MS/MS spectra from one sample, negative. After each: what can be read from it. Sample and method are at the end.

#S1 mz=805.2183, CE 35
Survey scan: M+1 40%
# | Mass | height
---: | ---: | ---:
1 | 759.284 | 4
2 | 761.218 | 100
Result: Ion formula probably C37H41O20-. This scan alone may not settle the call. Retention time: 54.4 min.

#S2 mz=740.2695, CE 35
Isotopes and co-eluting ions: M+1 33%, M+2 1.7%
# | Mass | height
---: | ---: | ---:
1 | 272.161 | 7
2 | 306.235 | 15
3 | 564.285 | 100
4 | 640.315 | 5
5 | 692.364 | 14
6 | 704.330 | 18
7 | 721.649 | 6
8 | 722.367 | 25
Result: No confident formula. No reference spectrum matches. Retention time: 55.3 min.

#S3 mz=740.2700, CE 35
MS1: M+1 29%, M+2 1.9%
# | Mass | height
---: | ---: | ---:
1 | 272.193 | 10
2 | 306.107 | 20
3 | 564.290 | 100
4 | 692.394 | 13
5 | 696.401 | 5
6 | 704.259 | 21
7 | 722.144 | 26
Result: No confident formula. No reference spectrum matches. Retention time: 55.1 min.

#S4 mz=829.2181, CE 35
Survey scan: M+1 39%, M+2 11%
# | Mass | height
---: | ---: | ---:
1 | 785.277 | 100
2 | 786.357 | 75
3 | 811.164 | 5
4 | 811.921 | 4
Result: Ion formula probably C39H41O20-. This scan alone may not settle the call. Some main peaks are unassigned, so the spectrum may be mixed. Retention time: 55.9 min.

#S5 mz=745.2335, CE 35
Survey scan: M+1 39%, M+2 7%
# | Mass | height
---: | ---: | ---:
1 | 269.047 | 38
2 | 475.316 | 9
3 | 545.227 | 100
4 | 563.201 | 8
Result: Ranked ion formulas (unconfirmed): C32H45N2O14S2- 0.10. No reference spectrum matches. Retention time: 55.3 min.

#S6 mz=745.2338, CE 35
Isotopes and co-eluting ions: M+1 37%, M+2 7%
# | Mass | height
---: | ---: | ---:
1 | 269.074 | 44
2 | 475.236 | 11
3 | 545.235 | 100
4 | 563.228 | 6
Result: Ranked ion formulas (unconfirmed): C30H42N4O16P- 0.12. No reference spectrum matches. Retention time: 55.3 min.

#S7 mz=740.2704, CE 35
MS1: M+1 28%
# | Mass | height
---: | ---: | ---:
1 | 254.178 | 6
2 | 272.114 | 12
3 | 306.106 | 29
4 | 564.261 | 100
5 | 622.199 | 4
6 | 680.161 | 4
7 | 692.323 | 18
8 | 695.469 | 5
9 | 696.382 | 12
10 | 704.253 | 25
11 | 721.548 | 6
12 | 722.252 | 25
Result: Ranked ion formulas (unconfirmed): C41H42NO12- 0.72. Top candidate: [M-H]- of C41H43NO12. If C41H42NO12-: fragment formulas: 704.253 C41H38NO10-, 272.114 C12H18NO6-. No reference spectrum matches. Retention time: 55.0 min.

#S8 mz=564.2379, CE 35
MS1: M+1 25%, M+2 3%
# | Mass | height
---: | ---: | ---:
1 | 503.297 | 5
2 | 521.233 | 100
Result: Losses from the precursor: HNCO to 521.233. Ranked ion formulas (unconfirmed): C27H38N3O8S- 0.34. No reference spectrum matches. Retention time: 55.1 min.

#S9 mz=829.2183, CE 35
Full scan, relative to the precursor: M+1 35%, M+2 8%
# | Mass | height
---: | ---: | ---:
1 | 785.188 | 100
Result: Ion formula probably C39H41O20-. This scan alone may not settle the call. Retention time: 55.9 min.

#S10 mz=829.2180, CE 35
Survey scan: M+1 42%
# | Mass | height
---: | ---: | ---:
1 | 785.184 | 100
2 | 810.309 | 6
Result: Ion formula probably C39H41O20-. This scan alone may not settle the call. Some main peaks are unassigned, so the spectrum may be mixed. Retention time: 56.0 min.

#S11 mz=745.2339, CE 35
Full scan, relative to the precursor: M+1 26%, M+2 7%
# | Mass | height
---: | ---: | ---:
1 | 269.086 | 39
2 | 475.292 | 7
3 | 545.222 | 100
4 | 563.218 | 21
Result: Ranked ion formulas (unconfirmed): C37H45O12S2- 0.16. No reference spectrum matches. Retention time: 55.6 min.

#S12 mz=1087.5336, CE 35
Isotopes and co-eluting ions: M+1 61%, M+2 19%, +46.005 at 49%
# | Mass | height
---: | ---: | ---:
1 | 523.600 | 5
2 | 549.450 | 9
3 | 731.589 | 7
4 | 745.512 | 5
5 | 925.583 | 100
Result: Ion formula probably C53H83O23-. This ion alone may not settle the call. Some main peaks are unassigned, so the spectrum may be mixed. Retention time: 56.0 min.

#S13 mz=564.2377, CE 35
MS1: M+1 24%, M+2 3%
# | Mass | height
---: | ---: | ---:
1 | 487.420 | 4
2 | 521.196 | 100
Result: Ranked ion formulas (unconfirmed): C27H38N3O8S- 0.31. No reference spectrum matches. Retention time: 55.0 min.

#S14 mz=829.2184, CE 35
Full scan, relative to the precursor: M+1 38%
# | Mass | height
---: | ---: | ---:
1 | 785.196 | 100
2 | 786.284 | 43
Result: Ion formula probably C39H41O20-. This scan alone may not settle the call. Retention time: 55.9 min.
Annotated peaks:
- m/z 785.196 C37H37O19- loss of C2H4O

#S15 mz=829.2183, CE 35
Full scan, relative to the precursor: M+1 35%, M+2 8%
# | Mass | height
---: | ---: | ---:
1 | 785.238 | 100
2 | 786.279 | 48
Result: Ion formula probably C39H41O20-. This scan alone may not settle the call. Retention time: 55.9 min.

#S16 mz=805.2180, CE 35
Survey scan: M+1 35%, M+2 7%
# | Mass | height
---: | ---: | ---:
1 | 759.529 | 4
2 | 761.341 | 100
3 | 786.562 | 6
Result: Ion formula probably C37H41O20-. This scan alone may not settle the call. Some main peaks are unassigned, so the spectrum may be mixed. Retention time: 54.5 min.

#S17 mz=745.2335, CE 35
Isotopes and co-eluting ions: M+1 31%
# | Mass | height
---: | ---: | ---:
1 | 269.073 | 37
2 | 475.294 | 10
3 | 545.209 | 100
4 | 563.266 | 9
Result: Ranked ion formulas (unconfirmed): C28H47N2O17P2- 0.11. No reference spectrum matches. Retention time: 55.4 min.

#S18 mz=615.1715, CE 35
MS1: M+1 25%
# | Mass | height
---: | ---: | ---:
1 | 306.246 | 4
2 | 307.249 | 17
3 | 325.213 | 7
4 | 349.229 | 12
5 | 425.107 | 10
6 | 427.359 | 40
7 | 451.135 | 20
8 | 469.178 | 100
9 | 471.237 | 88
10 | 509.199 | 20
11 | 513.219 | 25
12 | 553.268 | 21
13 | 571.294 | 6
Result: Composition C30H31O14-; not identified further. This scan alone may not settle the call. Some main peaks are unassigned, so the spectrum may be mixed. Retention time: 56.0 min.

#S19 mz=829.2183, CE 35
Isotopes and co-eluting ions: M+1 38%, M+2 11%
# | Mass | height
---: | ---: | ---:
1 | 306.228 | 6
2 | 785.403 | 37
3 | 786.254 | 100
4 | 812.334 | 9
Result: Ion formula probably C39H41O20-. This scan alone may not settle the call. Some main peaks are unassigned, so the spectrum may be mixed. Retention time: 56.0 min.

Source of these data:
Listed for the study as a whole: Petroselinum crispum, blank sample
MS platform: LTQ-FT (Thermo Fisher Scientific)
This injection: organism: Petroselinum crispum; treatment: cultivation shelf grown; cultivar: Paramount
Dataset: LC-MS analysis of parsley
